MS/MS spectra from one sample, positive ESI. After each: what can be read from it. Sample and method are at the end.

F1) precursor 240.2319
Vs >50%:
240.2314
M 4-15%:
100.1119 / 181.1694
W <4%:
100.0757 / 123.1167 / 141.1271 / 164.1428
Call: Best ion formula, uncertain: C15H30NO+. RT = 88.2 min

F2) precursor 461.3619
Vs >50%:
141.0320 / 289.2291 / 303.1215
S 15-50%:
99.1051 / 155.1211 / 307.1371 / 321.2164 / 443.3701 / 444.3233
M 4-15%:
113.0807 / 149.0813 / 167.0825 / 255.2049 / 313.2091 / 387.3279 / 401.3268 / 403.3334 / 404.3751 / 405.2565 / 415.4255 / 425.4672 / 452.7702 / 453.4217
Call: Best ion formula, uncertain: C29H49O4+. This scan alone may not settle the call. Much of the strong signal is not assigned to this ion. RT = 88.3 min

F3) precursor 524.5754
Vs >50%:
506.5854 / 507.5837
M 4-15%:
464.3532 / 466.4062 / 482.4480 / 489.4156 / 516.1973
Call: Best ion formula, uncertain: C35H74NO+. This scan alone may not settle the call. RT = 88.3 min

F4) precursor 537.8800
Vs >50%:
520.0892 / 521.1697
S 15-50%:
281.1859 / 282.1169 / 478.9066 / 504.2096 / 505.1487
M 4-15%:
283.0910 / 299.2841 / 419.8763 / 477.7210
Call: Reads as inorganic or metal-containing ion. This scan alone may not settle the call. RT = 88.4 min

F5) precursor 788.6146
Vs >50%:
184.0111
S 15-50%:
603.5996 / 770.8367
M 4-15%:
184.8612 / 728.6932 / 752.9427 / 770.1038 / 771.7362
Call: Best ion formula, uncertain: C44H87NO8P+. RT = 88.5 min

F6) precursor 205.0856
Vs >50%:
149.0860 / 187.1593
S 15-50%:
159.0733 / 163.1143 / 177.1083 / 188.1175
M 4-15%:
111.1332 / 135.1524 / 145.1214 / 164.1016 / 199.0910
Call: Best ion formula, uncertain: C12H13O3+. This scan alone may not settle the call. Much of the strong signal is not assigned to this ion. RT = 88.5 min

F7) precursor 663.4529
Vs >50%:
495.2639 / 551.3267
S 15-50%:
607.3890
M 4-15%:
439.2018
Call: Likely Tris(2,4-di-tert-butylphenyl)phosphate, CC(C)(C)c1ccc(OP(=O)(Oc2ccc(C(C)(C)C)cc2C(C)(C)C)Oc2ccc(C(C)(C)C)cc2C(C)(C)C)c(C(C)(C)C)c1 or a close isomer (C42H63O4P, [M+H]+). RT = 88.7 min.
Annotated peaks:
- 439.2018 = C26H32O4P+
- 495.2639 = C30H40O4P+ loss of C12H24
- 551.3267 = C34H48O4P+ loss of C8H16
- 607.3890 = C38H56O4P+ loss of C4H8
Candidates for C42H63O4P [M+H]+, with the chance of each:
- 49% Tris(2,4-di-tert-butylphenyl)phosphate, CC(C)(C)c1ccc(OP(=O)(Oc2ccc(C(C)(C)C)cc2C(C)(C)C)Oc2ccc(C(C)(C)C)cc2C(C)(C)C)c(C(C)(C)C)c1
- 4% tris(3,5-ditert-butylphenyl) phosphate, CC(C)(C)c1cc(OP(=O)(Oc2cc(C(C)(C)C)cc(C(C)(C)C)c2)Oc2cc(C(C)(C)C)cc(C(C)(C)C)c2)cc(C(C)(C)C)c1
- 47% not listed

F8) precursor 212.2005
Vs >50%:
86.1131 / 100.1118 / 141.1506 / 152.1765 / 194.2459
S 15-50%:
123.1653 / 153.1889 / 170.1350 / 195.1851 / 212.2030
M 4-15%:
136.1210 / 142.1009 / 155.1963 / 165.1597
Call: Best ion formula, uncertain: C13H26NO+. Much of the strong signal is not assigned to this ion. RT = 88.8 min

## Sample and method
Sample origin: Homo sapiens
Acquired on: LTQ Orbitrap Velos
Time: 48 h
Method: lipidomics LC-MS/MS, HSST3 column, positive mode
Material: primary lung fibroblasts
Treatment: mock infection (control)
Data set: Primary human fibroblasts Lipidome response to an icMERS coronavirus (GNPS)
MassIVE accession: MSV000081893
